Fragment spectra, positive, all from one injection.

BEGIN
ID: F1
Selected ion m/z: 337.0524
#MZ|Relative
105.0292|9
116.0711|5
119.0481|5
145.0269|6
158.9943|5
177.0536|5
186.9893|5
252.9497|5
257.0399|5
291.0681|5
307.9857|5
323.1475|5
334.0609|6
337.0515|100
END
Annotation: Ion formula probably C16H15Cl2N2O2+. A better scan would help confirm this. RT 1.4 min.

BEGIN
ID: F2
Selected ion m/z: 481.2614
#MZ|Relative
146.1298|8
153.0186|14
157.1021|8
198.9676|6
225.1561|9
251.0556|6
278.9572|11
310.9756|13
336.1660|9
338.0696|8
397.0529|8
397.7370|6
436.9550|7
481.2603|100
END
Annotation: Ion formula probably C20H42NaO11+. This ion alone may not settle the call. RT 2.1 min.

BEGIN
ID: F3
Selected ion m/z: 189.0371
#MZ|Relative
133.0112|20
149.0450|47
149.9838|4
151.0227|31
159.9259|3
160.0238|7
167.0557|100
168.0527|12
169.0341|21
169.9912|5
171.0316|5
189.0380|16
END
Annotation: Reads as siloxane background ion. RT 2.4 min.

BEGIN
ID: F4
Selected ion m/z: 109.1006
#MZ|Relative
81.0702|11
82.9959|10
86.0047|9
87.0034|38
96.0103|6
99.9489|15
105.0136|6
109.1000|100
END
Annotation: The ion is C8H13+. A better scan would help confirm this. RT 2.0 min.

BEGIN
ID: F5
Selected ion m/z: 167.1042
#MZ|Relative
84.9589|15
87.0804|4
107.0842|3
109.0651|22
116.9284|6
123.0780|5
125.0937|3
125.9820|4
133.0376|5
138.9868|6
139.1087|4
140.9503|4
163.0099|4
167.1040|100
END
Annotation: Ion formula probably C8H16NaO2+. RT 1.8 min.

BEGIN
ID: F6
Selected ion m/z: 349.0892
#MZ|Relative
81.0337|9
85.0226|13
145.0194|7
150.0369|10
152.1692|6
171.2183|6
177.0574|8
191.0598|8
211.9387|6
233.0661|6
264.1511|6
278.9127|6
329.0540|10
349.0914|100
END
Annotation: Ion formula probably C15H18NaO8+. A better scan would help confirm this. RT 1.5 min.

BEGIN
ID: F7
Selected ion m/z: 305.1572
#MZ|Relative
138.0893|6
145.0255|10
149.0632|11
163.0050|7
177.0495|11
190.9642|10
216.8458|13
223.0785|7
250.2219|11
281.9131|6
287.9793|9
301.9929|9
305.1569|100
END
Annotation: Ion formula probably C12H26NaO7+. This ion alone may not settle the call. RT 1.5 min.

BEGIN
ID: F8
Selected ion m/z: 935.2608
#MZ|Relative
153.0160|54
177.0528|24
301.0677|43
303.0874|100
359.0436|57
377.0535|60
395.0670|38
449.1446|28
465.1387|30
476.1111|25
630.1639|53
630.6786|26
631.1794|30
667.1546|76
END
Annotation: C39H51O26+; most likely C39H50O26 as [M+H]+. No structure assigned. RT 2.8 min.
Assigned peaks: m/z 177.0528 C10H9O3+; m/z 301.0677 C16H13O6+; m/z 303.0874 C16H15O6+; m/z 359.0436 C10H15O14+; m/z 377.0535 C10H17O15+; m/z 449.1446 C22H25O10+; m/z 465.1387 C22H25O11+; m/z 667.1546 C22H35O23+

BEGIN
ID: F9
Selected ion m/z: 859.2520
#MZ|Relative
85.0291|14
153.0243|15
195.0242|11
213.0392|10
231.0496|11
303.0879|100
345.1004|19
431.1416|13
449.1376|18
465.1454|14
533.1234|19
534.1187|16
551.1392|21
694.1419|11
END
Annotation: Ion formula probably C37H47O23+. RT 2.5 min.
Assigned peaks: m/z 85.0291 C4H5O2+; m/z 213.0392 C9H9O6+; m/z 231.0496 C9H11O7+; m/z 303.0879 C16H15O6+; m/z 345.1004 C11H21O12+; m/z 449.1376 C29H21O5+; m/z 533.1234 C25H25O13+

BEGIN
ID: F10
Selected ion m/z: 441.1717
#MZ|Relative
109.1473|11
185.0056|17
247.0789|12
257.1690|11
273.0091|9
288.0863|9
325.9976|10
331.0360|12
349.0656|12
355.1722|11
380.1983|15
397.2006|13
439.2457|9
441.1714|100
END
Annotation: Ion formula probably C19H30NaO10+. A better scan would help confirm this. RT 2.6 min.

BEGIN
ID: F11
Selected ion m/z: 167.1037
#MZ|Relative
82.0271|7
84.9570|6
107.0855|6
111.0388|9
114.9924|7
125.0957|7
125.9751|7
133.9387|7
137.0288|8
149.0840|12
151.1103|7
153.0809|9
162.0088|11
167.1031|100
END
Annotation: Ion formula probably C6H11N6+. A better scan would help confirm this. RT 2.5 min.

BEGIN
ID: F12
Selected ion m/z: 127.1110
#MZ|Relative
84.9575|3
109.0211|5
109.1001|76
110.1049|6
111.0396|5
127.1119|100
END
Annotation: C8H15O+; most likely C8H14O as [M+H]+. No structure assigned. RT 1.9 min.
Assigned peaks: m/z 109.1001 C8H13+ loss of H2O; m/z 127.1119 precursor

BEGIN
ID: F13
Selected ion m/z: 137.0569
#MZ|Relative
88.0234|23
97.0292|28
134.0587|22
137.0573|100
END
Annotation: Ion formula probably C6H10NaO2+. RT 1.5 min.

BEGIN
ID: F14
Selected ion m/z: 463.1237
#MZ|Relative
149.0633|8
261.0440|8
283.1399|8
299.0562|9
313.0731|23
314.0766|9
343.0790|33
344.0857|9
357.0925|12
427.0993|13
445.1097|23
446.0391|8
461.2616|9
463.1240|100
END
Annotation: The ion is C22H23O11+. RT 2.5 min.

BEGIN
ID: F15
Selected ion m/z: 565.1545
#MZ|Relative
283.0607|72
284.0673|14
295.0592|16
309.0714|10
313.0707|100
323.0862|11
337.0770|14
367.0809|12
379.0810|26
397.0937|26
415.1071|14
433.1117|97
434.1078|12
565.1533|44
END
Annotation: [M+H]+ of C26H28O14; a weak lead is O=c1cc(-c2ccc(O)cc2)oc2c(C3OC(CO)C(O)C(O)C3OC3OC(CO)C(O)C3O)c(O)cc(O)c12 or something close to it. RT 2.2 min.
Assigned peaks: m/z 283.0607 C16H11O5+; m/z 295.0592 C17H11O5+; m/z 313.0707 C17H13O6+; m/z 337.0770 C12H17O11+; m/z 367.0809 C20H15O7+ loss of C6H14O7; m/z 415.1071 C14H23O14+ loss of C12H6; m/z 433.1117 C21H21O10+ loss of C5H8O4; m/z 565.1533 precursor
Possible structures for C26H28O14 [M+H]+ (probability): Isovitexin 2''-O-arabinoside, O=c1cc(-c2ccc(O)cc2)oc2cc(O)c(C3OC(CO)C(O)C(O)C3OC3OCC(O)C(O)C3O)c(O)c12 0.10; O=c1cc(-c2ccc(O)cc2)oc2c(C3OC(CO)C(O)C(O)C3OC3OCC(O)C(O)C3O)c(O)cc(O)c12 0.06; O=c1cc(-c2ccc(O)cc2)oc2c(C3OC(CO)C(O)C(O)C3OC3OC(CO)C(O)C3O)c(O)cc(O)c12 0.04; not listed 0.80

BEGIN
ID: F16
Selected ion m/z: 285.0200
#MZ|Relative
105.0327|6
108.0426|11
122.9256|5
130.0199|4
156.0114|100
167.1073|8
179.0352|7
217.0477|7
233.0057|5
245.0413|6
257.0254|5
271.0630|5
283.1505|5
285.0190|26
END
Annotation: [M+H]+ of C10H9ClN4O2S; best candidate, uncertain: Sulfaclozine, Nc1ccc(S(=O)(=O)Nc2cncc(Cl)n2)cc1. Likely class: Benzene and substituted derivatives. RT 2.0 min.
Assigned peaks: m/z 105.0327 C7H5O+ loss of C3H5ClN4OS; m/z 156.0114 C6H6NO2S+ loss of C4H4ClN3; m/z 257.0254 C9H10ClN4OS+ loss of CO; m/z 285.0190 precursor
Possible structures for C10H9ClN4O2S [M+H]+ (probability): Sulfaclozine, Nc1ccc(S(=O)(=O)Nc2cncc(Cl)n2)cc1 0.58; Sulfachloropyridazine, Nc1ccc(S(=O)(=O)Nc2ccc(Cl)nn2)cc1 0.37; not listed 0.05

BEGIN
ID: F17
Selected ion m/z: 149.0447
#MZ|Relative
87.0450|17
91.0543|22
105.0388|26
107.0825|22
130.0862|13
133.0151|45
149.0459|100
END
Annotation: Ion formula probably C6H13S2+. A better scan would help confirm this. RT 2.4 min.

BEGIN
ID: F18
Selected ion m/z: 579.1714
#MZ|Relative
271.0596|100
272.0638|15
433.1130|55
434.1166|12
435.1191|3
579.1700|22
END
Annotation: [M+H]+ of C27H30O14; a weak lead is Isorhoifolin, CC1OC(OCC2OC(Oc3cc(O)c4c(=O)cc(-c5ccc(O)cc5)oc4c3)C(O)C(O)C2O)C(O)C(O)C1O or something close to it. RT 2.7 min.
Assigned peaks: m/z 271.0596 C15H11O5+; m/z 433.1130 C21H21O10+ loss of C6H10O4; m/z 579.1700 precursor
Possible structures for C27H30O14 [M+H]+ (probability): Isorhoifolin, CC1OC(OCC2OC(Oc3cc(O)c4c(=O)cc(-c5ccc(O)cc5)oc4c3)C(O)C(O)C2O)C(O)C(O)C1O 0.68; not listed 0.32

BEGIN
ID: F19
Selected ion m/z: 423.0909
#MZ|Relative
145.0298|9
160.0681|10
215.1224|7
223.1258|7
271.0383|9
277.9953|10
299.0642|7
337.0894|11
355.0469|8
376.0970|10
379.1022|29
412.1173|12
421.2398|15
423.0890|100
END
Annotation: Ion formula probably C17H20NaO11+. A better scan would help confirm this. RT 2.5 min.

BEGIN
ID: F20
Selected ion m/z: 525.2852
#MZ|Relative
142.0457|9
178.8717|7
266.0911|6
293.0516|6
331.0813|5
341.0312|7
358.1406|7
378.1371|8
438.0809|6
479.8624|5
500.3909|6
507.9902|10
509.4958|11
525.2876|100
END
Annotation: Ion formula probably C22H46NaO12+. This ion alone may not settle the call. RT 2.3 min.

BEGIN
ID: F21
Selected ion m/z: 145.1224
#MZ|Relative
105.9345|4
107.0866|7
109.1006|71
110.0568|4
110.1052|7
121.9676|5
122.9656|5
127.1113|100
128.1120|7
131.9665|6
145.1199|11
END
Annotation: C8H17O2+; most likely C8H16O2 as [M+H]+. No structure assigned. A better scan would help confirm this. RT 1.8 min.
Assigned peaks: m/z 109.1006 C8H13+ loss of 2 H2O; m/z 127.1113 C8H15O+ loss of H2O

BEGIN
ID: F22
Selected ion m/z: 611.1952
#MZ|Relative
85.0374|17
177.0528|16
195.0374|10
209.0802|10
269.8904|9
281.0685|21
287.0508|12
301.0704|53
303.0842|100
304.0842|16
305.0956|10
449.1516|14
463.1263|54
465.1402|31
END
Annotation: [M+H]+ of C28H34O15; a weak lead is Hesperidin, COc1ccc(C2CC(=O)c3c(O)cc(OC4OC(COC5OC(C)C(O)C(O)C5O)C(O)C(O)C4O)cc3O2)cc1O or something close to it. RT 2.4 min.
Assigned peaks: m/z 177.0528 C10H9O3+; m/z 209.0802 C11H13O4+; m/z 301.0704 C16H13O6+; m/z 303.0842 C16H15O6+; m/z 305.0956 C23H13O+; m/z 465.1402 C22H25O11+ loss of C6H10O4

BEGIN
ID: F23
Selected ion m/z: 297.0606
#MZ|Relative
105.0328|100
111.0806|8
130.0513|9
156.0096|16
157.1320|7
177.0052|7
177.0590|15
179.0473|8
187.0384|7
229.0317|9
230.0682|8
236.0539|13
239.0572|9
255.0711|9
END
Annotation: C13H13O8+; most likely C13H12O8 as [M+H]+. No structure assigned. A better scan would help confirm this. RT 1.5 min.
Assigned peaks: m/z 105.0328 C7H5O+ loss of C6H8O7; m/z 187.0384 C11H7O3+ loss of C2H6O5; m/z 229.0317 C9H9O7+ loss of C4H4O
Possible structures for C13H12O8 [M+H]+ (probability): 2-(2-benzoyloxy-2-oxoethyl)-2-hydroxybutanedioic acid, O=C(O)CC(O)(CC(=O)OC(=O)c1ccccc1)C(=O)O 0.08; 2-benzoyloxypropane-1,2,3-tricarboxylic acid, O=C(O)CC(CC(=O)O)(OC(=O)c1ccccc1)C(=O)O 0.05; not listed 0.87

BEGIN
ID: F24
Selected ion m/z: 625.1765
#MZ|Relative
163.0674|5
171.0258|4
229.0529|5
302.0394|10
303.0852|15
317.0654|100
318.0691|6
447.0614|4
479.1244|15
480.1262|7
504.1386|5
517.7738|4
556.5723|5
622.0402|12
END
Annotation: The ion is C28H33O16+. A better scan would help confirm this. RT 2.7 min.
Assigned peaks: m/z 229.0529 C6H13O9+; m/z 303.0852 C16H15O6+; m/z 317.0654 C16H13O7+

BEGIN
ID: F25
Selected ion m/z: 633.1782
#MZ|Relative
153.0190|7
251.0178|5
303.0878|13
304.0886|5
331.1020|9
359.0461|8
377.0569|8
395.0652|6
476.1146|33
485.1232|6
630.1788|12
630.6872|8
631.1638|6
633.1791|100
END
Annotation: Ion formula probably C28H34NaO15+. RT 2.8 min.
Assigned peaks: m/z 153.0190 C7H5O4+; m/z 251.0178 C11H7O7+; m/z 303.0878 C16H15O6+; m/z 331.1020 C14H19O9+; m/z 359.0461 C10H15O14+; m/z 377.0569 C10H17O15+; m/z 633.1791 precursor

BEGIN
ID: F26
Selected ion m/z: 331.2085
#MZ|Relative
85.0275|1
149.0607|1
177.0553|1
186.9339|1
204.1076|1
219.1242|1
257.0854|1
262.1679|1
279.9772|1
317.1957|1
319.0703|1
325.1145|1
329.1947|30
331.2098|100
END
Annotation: The ion is C15H32NaO6+. This ion alone may not settle the call. RT 2.9 min.

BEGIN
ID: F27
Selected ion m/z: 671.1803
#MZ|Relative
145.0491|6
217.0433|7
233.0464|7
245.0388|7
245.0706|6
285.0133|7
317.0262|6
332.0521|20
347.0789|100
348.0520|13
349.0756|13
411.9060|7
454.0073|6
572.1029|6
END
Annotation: C29H35O18+; most likely C29H34O18 as [M+H]+. No structure assigned. RT 2.3 min.
Assigned peaks: m/z 145.0491 C6H9O4+; m/z 317.0262 C15H9O8+; m/z 347.0789 C10H19O13+; m/z 349.0756 C13H17O11+

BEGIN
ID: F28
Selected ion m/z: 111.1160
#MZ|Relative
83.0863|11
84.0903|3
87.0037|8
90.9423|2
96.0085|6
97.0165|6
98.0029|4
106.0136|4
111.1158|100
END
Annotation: Ion formula probably C8H15+. A better scan would help confirm this. RT 1.8 min.

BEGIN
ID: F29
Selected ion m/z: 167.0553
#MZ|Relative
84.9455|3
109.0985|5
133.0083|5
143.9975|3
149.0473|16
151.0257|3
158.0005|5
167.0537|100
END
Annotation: Ion formula probably C5H11O6+. A better scan would help confirm this. RT 2.4 min.

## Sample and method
Organism or sample type: Citrus sinensis
MS platform: maXis 4G
Sample: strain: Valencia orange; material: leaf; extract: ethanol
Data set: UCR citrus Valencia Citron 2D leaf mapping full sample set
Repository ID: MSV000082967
